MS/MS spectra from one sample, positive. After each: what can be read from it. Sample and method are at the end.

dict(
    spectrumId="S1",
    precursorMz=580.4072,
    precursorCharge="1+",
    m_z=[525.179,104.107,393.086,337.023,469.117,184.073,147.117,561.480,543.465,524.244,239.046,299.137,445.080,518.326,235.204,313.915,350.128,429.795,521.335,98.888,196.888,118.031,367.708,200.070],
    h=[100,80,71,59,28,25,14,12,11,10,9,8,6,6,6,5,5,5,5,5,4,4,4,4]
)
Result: Tentative composition C28H59N3O7P+. This scan alone may not settle the call. Some main peaks are unassigned, so the spectrum may be mixed. RT = 462 s

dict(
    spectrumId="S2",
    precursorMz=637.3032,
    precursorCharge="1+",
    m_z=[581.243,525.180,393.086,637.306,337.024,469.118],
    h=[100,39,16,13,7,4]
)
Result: Precursor loses C4H8 to 581.243. Formula candidates: C27H50NaO15+ (100% of fragment height); C29H49O15+ (92% of fragment height). The first would be C27H50O15 as [M+Na]+. If C27H50NaO15+: fragments: 581.243 C23H42NaO15+, 525.180 C19H34NaO15+, 469.118 C15H26NaO15+, 393.086 C11H21O15+, 337.024 C7H13O15+. RT = 475 s

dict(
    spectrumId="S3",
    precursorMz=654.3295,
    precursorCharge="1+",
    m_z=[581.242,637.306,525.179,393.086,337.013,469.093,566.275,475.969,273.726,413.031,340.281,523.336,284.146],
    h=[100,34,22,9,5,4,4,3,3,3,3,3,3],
    ann=["C29H43O8P2+ loss of C4H11N","C33H51O8P2+ loss of NH3","C25H35O8P2+","C15H23O8P2+","","","","","","","","",""]
)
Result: Tentative composition C33H54NO8P2+. RT = 475 s.
Chance of each structure for C33H50O8P2 [M+NH4]+: CC(C)(C)c1ccc(OP2(=O)OCC3(CO2)COP(=O)(Oc2ccc(C(C)(C)C)cc2C(C)(C)C)OC3)c(C(C)(C)C)c1 (0.33) | something else (0.67)

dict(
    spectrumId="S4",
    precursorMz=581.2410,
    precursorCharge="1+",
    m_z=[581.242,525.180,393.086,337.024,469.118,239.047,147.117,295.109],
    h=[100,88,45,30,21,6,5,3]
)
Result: Precursor loses C4H8 to 525.180. Small ions: 147.117 C11H15+. Formula candidates: C29H43O8P2+ (97% of fragment height); C23H42NaO15+ (97% of fragment height). RT = 480 s

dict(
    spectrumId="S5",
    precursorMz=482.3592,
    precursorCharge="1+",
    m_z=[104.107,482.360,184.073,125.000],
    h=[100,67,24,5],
    ann=["C5H14NO+","C24H53NO6P+ (precursor)","C5H15NO4P+","C2H6O4P+"]
)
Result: Probably LPC O-16:0, C24H52NO6P, as [M+H]+. RT = 488 s

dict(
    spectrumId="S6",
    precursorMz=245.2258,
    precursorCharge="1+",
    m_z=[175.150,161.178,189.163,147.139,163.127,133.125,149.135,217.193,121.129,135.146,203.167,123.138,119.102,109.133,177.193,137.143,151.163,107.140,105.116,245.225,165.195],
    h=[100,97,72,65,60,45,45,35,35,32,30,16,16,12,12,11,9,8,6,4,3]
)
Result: Composition C18H29+; not identified further. Possibly formed in the source. Some main peaks are unassigned, so the spectrum may be mixed. RT = 491 s

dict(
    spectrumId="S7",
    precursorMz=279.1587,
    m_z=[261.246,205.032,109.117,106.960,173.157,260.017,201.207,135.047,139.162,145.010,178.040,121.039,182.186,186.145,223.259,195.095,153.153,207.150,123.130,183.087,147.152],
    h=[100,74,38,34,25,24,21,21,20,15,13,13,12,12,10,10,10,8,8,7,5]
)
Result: Tentative composition C16H23O4+. This scan alone may not settle the call. Some main peaks are unassigned, so the spectrum may be mixed. RT = 493 s

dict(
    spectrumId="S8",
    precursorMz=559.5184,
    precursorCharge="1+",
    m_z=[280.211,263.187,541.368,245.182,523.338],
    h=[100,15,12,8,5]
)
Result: Tentative composition C36H67N2O2+. This scan alone may not settle the call. Some main peaks are unassigned, so the spectrum may be mixed. RT = 499 s

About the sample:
Organism or sample type: Homo sapiens
Study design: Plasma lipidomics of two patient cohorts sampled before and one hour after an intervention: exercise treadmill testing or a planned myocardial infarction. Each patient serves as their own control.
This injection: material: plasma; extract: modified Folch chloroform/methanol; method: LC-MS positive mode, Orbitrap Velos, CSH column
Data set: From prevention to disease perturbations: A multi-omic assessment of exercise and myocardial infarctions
